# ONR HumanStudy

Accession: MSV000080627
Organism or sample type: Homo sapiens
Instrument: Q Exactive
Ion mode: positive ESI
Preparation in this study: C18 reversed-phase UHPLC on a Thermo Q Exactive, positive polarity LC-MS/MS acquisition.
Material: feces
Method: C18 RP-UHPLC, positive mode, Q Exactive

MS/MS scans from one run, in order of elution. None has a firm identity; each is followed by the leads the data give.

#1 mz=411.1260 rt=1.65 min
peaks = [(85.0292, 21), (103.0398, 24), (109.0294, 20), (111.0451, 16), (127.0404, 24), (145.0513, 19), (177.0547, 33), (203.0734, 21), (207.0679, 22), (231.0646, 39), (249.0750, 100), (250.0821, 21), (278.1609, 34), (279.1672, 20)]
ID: Neutral losses: C6H10O5 to 249.0750, C6H12O6 to 231.0646. By mass alone: 111.0451 C6H7O2+, 109.0294 C6H5O2+, 85.0292 C4H5O2+. No formula scored well. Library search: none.

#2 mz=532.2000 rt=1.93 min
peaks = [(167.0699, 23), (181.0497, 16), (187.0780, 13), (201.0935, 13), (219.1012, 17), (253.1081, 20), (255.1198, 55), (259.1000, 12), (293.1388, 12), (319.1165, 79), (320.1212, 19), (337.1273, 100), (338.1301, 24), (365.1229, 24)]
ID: Tentative formulas, best first: C27H34NO8S+ (score 0.17, explains 96%). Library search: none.

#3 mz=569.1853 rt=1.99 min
peaks = [(81.0340, 5, "C5H5O+"), (85.0290, 6, "C4H5O2+"), (127.0402, 5), (137.0598, 8, "C8H9O2+"), (155.0723, 7), (168.1401, 5), (181.0494, 100, "C9H9O4+"), (182.0527, 10), (199.0629, 5), (219.1045, 5), (249.1113, 20, "C14H17O4+"), (283.1555, 12, "C15H23O5+"), (309.1351, 5, "C16H21O6+"), (325.0972, 6)]
ID: Ion C26H33O14+, likely [M+H]+ of C26H32O14; structure open. (p = 0.79)
